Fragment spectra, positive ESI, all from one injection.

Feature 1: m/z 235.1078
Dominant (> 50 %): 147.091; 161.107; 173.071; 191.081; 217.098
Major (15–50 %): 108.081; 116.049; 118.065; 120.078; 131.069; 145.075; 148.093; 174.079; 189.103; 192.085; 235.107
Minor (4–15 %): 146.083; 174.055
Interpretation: Tentatively 4-(2-hydroxyethyl)-6,7-dimethyl-1H-quinoxaline-2,3-dione, Cc1cc2[nH]c(=O)c(=O)n(CCO)c2cc1C (C12H14N2O3, [M+H]+). Estimated probability 0.55. Retention 3.8 min.
Possible structures for C12H14N2O3 [M+H]+ (probability): 0.55 4-(2-hydroxyethyl)-6,7-dimethyl-1H-quinoxaline-2,3-dione, Cc1cc2[nH]c(=O)c(=O)n(CCO)c2cc1C; 0.45 not listed
Fragment ions: 108.081: C7H10N+; 116.049: C8H6N+; 118.065: C8H8N+; 131.069: C6H11O3+; 145.075: C9H9N2+ (loss of C3H6O3); 146.083: C6H12NO3+ (loss of C6H3N); 147.091: C9H11N2+ (loss of C3H4O3); 161.107: C10H13N2+ (loss of C2H2O3); 173.071: C10H9N2O+ (loss of C2H6O2); 174.055: C10H8NO2+ (loss of C2H7NO); 189.103: C11H13N2O+ (loss of CH2O2); 191.081: C10H11N2O2+ (loss of C2H4O); 217.098: C12H13N2O2+ (loss of H2O); 235.107: C12H15N2O3+ (precursor)

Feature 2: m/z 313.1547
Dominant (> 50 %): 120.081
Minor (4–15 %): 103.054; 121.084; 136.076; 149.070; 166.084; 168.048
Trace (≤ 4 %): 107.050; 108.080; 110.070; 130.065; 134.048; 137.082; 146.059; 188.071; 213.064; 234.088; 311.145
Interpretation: [M+H]+ of C18H20N2O3; probably Phe-Phe, NC(Cc1ccccc1)C(=O)NC(Cc1ccccc1)C(=O)O or a near isomer. Likely class: Carboxylic acids and derivatives. Estimated probability 0.83. Retention 3.8 min.
Possible structures for C18H20N2O3 [M+H]+ (probability): 0.83 Phe-Phe, NC(Cc1ccccc1)C(=O)NC(Cc1ccccc1)C(=O)O; 0.17 not listed
Fragment ions: 103.054: C8H7+; 120.081: C8H10N+; 136.076: C8H10NO+; 149.070: C8H9N2O+

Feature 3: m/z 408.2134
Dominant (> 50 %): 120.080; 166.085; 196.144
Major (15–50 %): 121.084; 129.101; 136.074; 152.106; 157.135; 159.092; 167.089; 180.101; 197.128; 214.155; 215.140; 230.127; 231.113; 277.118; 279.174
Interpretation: C20H30N3O6+; most likely C20H29N3O6 as [M+H]+. No structure assigned. Estimated probability 0.80. Retention 3.8 min.
Possible structures for C20H29N3O6 [M+H]+ (probability): 0.25 Glu-Leu-Phe, CC(C)CC(NC(=O)C(N)CCC(=O)O)C(=O)NC(Cc1ccccc1)C(=O)O; 0.12 Glu-Ile-Phe, CCC(C)C(NC(=O)C(N)CCC(=O)O)C(=O)NC(Cc1ccccc1)C(=O)O; 0.63 not listed
Fragment ions: 120.080: C8H10N+; 129.101: C6H13N2O+; 152.106: C9H14NO+; 157.135: C8H17N2O+; 159.092: C10H11N2+; 166.085: C9H12NO2+; 180.101: C10H14NO2+; 196.144: C10H18N3O+; 197.128: C10H17N2O2+; 214.155: C10H20N3O2+; 215.140: C10H19N2O3+; 230.127: C13H16N3O+; 231.113: C13H15N2O2+; 277.118: C14H17N2O4+

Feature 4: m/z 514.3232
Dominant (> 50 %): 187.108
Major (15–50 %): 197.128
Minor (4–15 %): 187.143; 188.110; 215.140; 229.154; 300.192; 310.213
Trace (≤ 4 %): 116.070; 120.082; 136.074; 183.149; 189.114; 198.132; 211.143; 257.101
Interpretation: C24H44N5O7+; most likely C24H43N5O7 as [M+H]+. No structure assigned. Estimated probability 0.77. Retention 3.8 min.
Fragment ions: 187.108: C8H15N2O3+; 197.128: C10H17N2O2+; 215.140: C10H19N2O3+; 229.154: C11H21N2O3+; 300.192: C14H26N3O4+

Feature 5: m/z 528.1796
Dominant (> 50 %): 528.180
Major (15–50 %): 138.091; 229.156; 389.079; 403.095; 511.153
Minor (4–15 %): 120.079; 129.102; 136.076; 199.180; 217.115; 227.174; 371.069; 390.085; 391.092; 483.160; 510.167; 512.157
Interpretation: Losses from the precursor: NH3 to 511.153, H2O to 510.167, CH3NO to 483.160. Ranked ion formulas (unconfirmed): C29H26N3O7+ (score 0.49, explains 96%); C26H30N3O7S+ (score 0.20, explains 100%); C24H31N3NaO7S+ (score 0.17, explains 100%). Retention 3.9 min.

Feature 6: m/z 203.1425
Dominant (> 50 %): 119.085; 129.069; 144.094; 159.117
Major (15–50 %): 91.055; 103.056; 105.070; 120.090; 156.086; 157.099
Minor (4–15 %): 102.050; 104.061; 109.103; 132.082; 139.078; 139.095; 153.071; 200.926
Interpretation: Ion formula probably C14H19O+. Estimated probability 0.84. Retention 3.9 min.
Possible structures for C14H18O [M+H]+ (probability): 0.34 Jasminaldehyde, CCCCCC(C=O)=Cc1ccccc1; 0.04 3-cyclopropyl-3-(2,4-dimethylphenyl)propanal, Cc1ccc(C(CC=O)C2CC2)c(C)c1; 0.62 not listed
Fragment ions: 91.055: C7H7+; 103.056: C8H7+; 105.070: C8H9+ (loss of C6H10O); 119.085: C9H11+ (loss of C5H8O); 129.069: C10H9+ (loss of C4H10O); 159.117: C12H15+ (loss of C2H4O)

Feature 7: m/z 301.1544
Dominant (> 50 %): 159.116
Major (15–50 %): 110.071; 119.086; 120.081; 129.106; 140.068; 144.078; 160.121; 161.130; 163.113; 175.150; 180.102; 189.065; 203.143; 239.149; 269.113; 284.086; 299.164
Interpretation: Ion formula probably C17H21N2O3+. This scan alone may not settle the call. Estimated probability 0.69. Retention 4.0 min.
Fragment ions: 119.086: C9H11+; 120.081: C8H10N+; 159.116: C12H15+; 163.113: C11H15O+; 175.150: C13H19+; 180.102: C10H14NO2+; 189.065: C10H9N2O2+; 203.143: C14H19O+ (loss of C3H2N2O2)

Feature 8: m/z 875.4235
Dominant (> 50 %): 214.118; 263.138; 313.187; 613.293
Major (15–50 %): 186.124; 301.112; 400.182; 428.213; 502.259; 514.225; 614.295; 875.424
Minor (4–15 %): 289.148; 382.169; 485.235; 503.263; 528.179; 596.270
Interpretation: Ion formula probably C39H59N10O13+. Estimated probability 0.58. Retention 4.0 min.
Fragment ions: 186.124: C8H16N3O2+; 875.424: C39H59N10O13+ (precursor)

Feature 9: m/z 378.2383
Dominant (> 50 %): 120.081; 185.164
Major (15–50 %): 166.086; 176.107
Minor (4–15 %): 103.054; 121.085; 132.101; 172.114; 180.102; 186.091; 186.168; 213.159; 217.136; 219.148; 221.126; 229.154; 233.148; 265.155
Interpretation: C20H32N3O4+; most likely C20H31N3O4 as [M+H]+. No structure assigned. This scan alone may not settle the call. Estimated probability 0.82. Retention 4.0 min.
Possible structures for C20H31N3O4 [M+H]+ (probability): 0.07 Val-Phe-Ile, CCC(C)C(NC(=O)C(Cc1ccccc1)NC(=O)C(N)C(C)C)C(=O)O; 0.03 Phe-Val-Ile, CCC(C)C(NC(=O)C(NC(=O)C(N)Cc1ccccc1)C(C)C)C(=O)O; 0.03 Val-Phe-Leu, CC(C)CC(NC(=O)C(Cc1ccccc1)NC(=O)C(N)C(C)C)C(=O)O; 0.87 not listed
Fragment ions: 103.054: C8H7+; 120.081: C8H10N+; 132.101: C6H14NO2+; 166.086: C9H12NO2+; 172.114: C12H14N+; 176.107: C11H14NO+; 180.102: C10H14NO2+; 185.164: C10H21N2O+; 186.091: C12H12NO+; 213.159: C11H21N2O2+; 217.136: C13H17N2O+; 219.148: C13H19N2O+; 229.154: C11H21N2O3+; 233.148: C10H21N2O4+; 265.155: C14H21N2O3+

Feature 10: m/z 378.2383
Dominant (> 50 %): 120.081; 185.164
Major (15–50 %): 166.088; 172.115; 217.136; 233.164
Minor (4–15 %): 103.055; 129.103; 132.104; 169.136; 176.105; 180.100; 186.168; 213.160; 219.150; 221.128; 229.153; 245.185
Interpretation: Tentatively Val-Leu-Phe, CC(C)CC(NC(=O)C(N)C(C)C)C(=O)NC(Cc1ccccc1)C(=O)O or a related isomer (C20H31N3O4, [M+H]+). Likely class: Polypeptides. Estimated probability 0.50. Retention 4.1 min.
Fragment ions: 103.055: C8H7+; 120.081: C8H10N+; 129.103: C6H13N2O+; 132.104: C6H14NO2+; 166.088: C9H12NO2+; 169.136: C9H17N2O+; 180.100: C5H14N3O4+; 185.164: C10H21N2O+; 213.160: C11H21N2O2+; 217.136: C13H17N2O+; 219.150: C13H19N2O+; 221.128: C12H17N2O2+; 229.153: C11H21N2O3+; 233.164: C14H21N2O+; 245.185: C12H25N2O3+

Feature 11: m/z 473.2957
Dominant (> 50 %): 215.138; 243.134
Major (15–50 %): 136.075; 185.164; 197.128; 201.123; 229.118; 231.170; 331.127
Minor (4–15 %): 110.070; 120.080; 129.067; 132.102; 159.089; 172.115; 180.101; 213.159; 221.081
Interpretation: Ion formula probably C22H41N4O7+. This spectrum alone may not be enough to confirm it. Estimated probability 0.66. Retention 4.1 min.
Fragment ions: 110.070: C5H8N3+; 120.080: C8H10N+; 129.067: C5H9N2O2+; 132.102: C6H14NO2+; 136.075: C8H10NO+; 159.089: C5H11N4O2+; 180.101: C10H14NO2+; 185.164: C10H21N2O+; 197.128: C10H17N2O2+; 201.123: C9H17N2O3+; 213.159: C11H21N2O2+; 215.138: C10H19N2O3+; 229.118: C10H17N2O4+; 231.170: C11H23N2O3+; 243.134: C11H19N2O4+; 331.127: C12H19N4O7+

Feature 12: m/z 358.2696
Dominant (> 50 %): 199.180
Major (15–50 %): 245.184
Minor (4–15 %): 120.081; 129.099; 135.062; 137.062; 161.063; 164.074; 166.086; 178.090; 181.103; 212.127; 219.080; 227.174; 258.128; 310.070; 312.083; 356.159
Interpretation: C18H36N3O4+; most likely C18H35N3O4 as [M+H]+. No structure assigned. This scan alone may not settle the call. Estimated probability 0.71. Retention 4.1 min.
Possible structures for C18H35N3O4 [M+H]+ (probability): 0.18 Leu-leu-leu, CC(C)CC(N)C(=O)NC(CC(C)C)C(=O)NC(CC(C)C)C(=O)O; 0.13 Leu-Ile-Ile, CCC(C)C(NC(=O)C(NC(=O)C(N)CC(C)C)C(C)CC)C(=O)O; 0.08 Ile-Ile-Ile, CCC(C)C(N)C(=O)NC(C(=O)NC(C(=O)O)C(C)CC)C(C)CC; 0.06 Leu-Leu-Ile, CCC(C)C(NC(=O)C(CC(C)C)NC(=O)C(N)CC(C)C)C(=O)O; 0.03 Ile-Leu-Leu, CCC(C)C(N)C(=O)NC(CC(C)C)C(=O)NC(CC(C)C)C(=O)O; 0.52 not listed
Fragment ions: 120.081: C8H10N+; 137.062: C8H9O2+; 166.086: C9H12NO2+; 181.103: C14H13+; 199.180: C11H23N2O+; 212.127: C11H18NO3+; 227.174: C12H23N2O2+; 245.184: C12H25N2O3+

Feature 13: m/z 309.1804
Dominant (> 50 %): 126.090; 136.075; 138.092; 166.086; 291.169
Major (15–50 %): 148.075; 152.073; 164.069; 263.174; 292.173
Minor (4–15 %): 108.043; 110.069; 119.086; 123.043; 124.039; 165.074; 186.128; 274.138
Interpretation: Ion formula probably C16H25N2O4+. Estimated probability 0.54. Retention 4.2 min.
Fragment ions: 108.043: C6H6NO+; 119.086: C9H11+; 123.043: C7H7O2+; 124.039: C6H6NO2+; 126.090: C7H12NO+; 136.075: C8H10NO+; 138.092: C8H12NO+; 148.075: C9H10NO+; 152.073: C8H10NO2+; 164.069: C9H10NO2+; 166.086: C9H12NO2+; 186.128: C13H16N+; 263.174: C15H23N2O2+ (loss of CH2O2); 291.169: C16H23N2O3+ (loss of H2O)

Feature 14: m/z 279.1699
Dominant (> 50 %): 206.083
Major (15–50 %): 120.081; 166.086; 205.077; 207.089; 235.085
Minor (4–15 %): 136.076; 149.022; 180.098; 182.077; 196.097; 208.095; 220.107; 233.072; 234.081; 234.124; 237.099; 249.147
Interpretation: Ion formula probably C15H23N2O3+. This scan alone may not settle the call. Estimated probability 0.80. Retention 4.2 min.
Fragment ions: 120.081: C8H10N+; 136.076: C8H10NO+; 149.022: C8H5O3+; 166.086: C9H12NO2+; 196.097: C10H14NO3+ (loss of C5H9N); 206.083: C11H12NO3+ (loss of C4H11N)

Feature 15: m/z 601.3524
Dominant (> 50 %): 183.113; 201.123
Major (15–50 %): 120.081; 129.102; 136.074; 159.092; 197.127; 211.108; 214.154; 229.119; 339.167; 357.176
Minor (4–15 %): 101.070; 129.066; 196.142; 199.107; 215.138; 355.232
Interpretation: C27H49N6O9+; most likely C27H48N6O9 as [M+H]+. No structure assigned. Likely class: Carboxylic acids and derivatives. Estimated probability 0.88. Retention 4.3 min.
Fragment ions: 120.081: C8H10N+; 129.066: C5H9N2O2+; 129.102: C6H13N2O+; 159.092: C10H11N2+; 183.113: C9H15N2O2+; 196.142: C5H18N5O3+; 199.107: C9H15N2O3+; 211.108: C10H15N2O3+

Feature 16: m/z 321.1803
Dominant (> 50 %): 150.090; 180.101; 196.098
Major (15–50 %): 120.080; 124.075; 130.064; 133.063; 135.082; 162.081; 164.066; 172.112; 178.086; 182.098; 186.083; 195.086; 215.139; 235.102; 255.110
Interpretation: Ion formula probably C17H25N2O4+. This spectrum alone may not be enough to confirm it. Estimated probability 0.65. Retention 4.3 min.
Fragment ions: 120.080: C8H10N+; 124.075: C7H10NO+; 130.064: C9H8N+; 133.063: C4H9N2O3+; 135.082: C9H11O+; 172.112: C12H14N+; 178.086: C10H12NO2+; 180.101: C10H14NO2+; 196.098: C10H14NO3+; 215.139: C10H19N2O3+

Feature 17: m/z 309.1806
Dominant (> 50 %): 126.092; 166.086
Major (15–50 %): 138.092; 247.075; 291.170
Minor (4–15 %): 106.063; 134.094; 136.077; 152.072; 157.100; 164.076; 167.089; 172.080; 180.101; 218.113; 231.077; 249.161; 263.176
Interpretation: Ion formula probably C16H25N2O4+. This scan alone may not settle the call. Estimated probability 0.75. Retention 4.4 min.
Fragment ions: 126.092: C7H12NO+; 136.077: C8H10NO+; 138.092: C8H12NO+; 152.072: C8H10NO2+; 166.086: C9H12NO2+; 180.101: C10H14NO2+; 249.161: C14H21N2O2+ (loss of C2H4O2); 263.176: C15H23N2O2+ (loss of CH2O2); 291.170: C16H23N2O3+ (loss of H2O)

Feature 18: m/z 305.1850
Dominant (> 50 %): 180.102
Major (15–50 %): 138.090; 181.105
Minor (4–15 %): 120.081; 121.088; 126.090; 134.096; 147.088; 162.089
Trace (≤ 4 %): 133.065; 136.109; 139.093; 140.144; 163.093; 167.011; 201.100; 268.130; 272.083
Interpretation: Ion formula probably C17H25N2O3+. This scan alone may not settle the call. Estimated probability 0.58. Retention 4.4 min.
Fragment ions: 120.081: C8H10N+; 121.088: C5H13O3+; 126.090: C7H12NO+; 134.096: C9H12N+; 138.090: C8H12NO+; 180.102: C10H14NO2+

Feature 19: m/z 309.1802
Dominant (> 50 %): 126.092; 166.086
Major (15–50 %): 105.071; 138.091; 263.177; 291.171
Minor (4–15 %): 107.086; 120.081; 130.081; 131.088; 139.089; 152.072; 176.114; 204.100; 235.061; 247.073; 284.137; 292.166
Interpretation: Ion formula probably C16H25N2O4+. This scan alone may not settle the call. Estimated probability 0.72. Retention 4.4 min.
Fragment ions: 105.071: C8H9+; 107.086: C8H11+; 120.081: C8H10N+; 126.092: C7H12NO+; 138.091: C8H12NO+; 152.072: C8H10NO2+; 166.086: C9H12NO2+; 204.100: C12H14NO2+; 263.177: C15H23N2O2+ (loss of CH2O2); 291.171: C16H23N2O3+ (loss of H2O)

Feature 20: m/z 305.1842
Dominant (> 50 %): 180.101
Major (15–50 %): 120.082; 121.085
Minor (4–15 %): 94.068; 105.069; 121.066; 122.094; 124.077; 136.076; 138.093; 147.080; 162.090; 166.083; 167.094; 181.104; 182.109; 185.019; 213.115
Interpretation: Ion formula probably C17H25N2O3+. This scan alone may not settle the call. Estimated probability 0.73. Retention 4.5 min.
Fragment ions: 105.069: C8H9+; 120.082: C8H10N+; 121.066: C8H9O+; 121.085: C5H13O3+; 124.077: C7H10NO+; 136.076: C8H10NO+; 138.093: C8H12NO+; 147.080: C10H11O+; 162.090: C10H12NO+; 180.101: C10H14NO2+

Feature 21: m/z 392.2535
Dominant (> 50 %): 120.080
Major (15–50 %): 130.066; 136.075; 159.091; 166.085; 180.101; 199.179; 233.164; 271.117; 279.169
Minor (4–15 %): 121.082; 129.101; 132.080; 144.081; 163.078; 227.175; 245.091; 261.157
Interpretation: C21H34N3O4+; most likely C21H33N3O4 as [M+H]+. No structure assigned. This scan alone may not settle the call. Estimated probability 0.71. Retention 4.5 min.
Fragment ions: 120.080: C8H10N+; 129.101: C6H13N2O+; 130.066: C9H8N+; 132.080: C9H10N+; 136.075: C8H10NO+; 144.081: C10H10N+; 159.091: C10H11N2+; 166.085: C9H12NO2+; 180.101: C10H14NO2+; 199.179: C11H23N2O+; 227.175: C12H23N2O2+; 233.164: C14H21N2O+; 279.169: C15H23N2O3+

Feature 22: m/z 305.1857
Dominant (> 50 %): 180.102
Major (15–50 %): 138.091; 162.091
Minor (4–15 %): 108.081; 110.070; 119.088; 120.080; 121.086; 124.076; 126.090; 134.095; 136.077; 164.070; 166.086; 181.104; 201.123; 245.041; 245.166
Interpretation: Composition C17H25N2O3+; not identified further. This scan alone may not settle the call. Estimated probability 0.93. Retention 4.5 min.
Fragment ions: 108.081: C7H10N+; 120.080: C8H10N+; 121.086: C5H13O3+; 124.076: C7H10NO+; 126.090: C7H12NO+; 134.095: C9H12N+; 136.077: C8H10NO+; 138.091: C8H12NO+; 162.091: C10H12NO+; 164.070: C9H10NO2+; 166.086: C9H12NO2+; 180.102: C10H14NO2+; 201.123: C9H17N2O3+; 245.166: C15H21N2O+ (loss of C2H4O2)

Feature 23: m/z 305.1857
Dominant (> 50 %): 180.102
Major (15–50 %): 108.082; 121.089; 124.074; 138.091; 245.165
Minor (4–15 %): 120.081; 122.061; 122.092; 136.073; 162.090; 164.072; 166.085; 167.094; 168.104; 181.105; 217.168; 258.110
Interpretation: Composition C17H25N2O3+; not identified further. This scan alone may not settle the call. Estimated probability 0.95. Retention 4.5 min.
Fragment ions: 108.082: C7H10N+; 120.081: C8H10N+; 122.061: C7H8NO+; 124.074: C7H10NO+; 138.091: C8H12NO+; 164.072: C9H10NO2+; 168.104: C9H14NO2+; 180.102: C10H14NO2+; 245.165: C15H21N2O+ (loss of C2H4O2)

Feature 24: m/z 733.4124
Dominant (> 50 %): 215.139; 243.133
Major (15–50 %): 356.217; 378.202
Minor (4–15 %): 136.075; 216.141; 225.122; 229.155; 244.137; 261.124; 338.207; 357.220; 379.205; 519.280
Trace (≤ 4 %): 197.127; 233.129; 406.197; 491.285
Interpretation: C36H57N6O10+; most likely C36H56N6O10 as [M+H]+. No structure assigned. Likely class: Polypeptides. Estimated probability 0.88. Retention 4.6 min.
Fragment ions: 136.075: C8H10NO+; 215.139: C10H19N2O3+; 229.155: C11H21N2O3+; 261.124: C14H17N2O3+

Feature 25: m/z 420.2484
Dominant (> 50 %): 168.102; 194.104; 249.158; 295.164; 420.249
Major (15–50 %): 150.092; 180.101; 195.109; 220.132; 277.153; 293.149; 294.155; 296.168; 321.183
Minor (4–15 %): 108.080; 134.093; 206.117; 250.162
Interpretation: Ion formula probably C22H34N3O5+. Estimated probability 0.75. Retention 4.7 min.
Fragment ions: 108.080: C7H10N+; 134.093: C4H12N3O2+; 150.092: C9H12NO+; 168.102: C9H14NO2+; 180.101: C10H14NO2+; 194.104: C7H16NO5+; 206.117: C12H16NO2+; 249.158: C14H21N2O2+; 277.153: C15H21N2O3+; 293.149: C15H21N2O4+; 295.164: C15H23N2O4+; 321.183: C17H25N2O4+ (loss of C5H9NO); 420.249: C22H34N3O5+ (precursor)

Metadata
The study covers: Homo sapiens, Rattus norvegicus
Acquired on: maXis
Preparation in this study: Stool extracts, C18 reversed-phase UHPLC, Bruker maXis Impact QTOF, positive polarity LC-MS/MS.
Material: stool
Method: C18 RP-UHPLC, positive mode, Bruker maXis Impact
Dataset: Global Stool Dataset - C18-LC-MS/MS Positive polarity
Tags: Stool
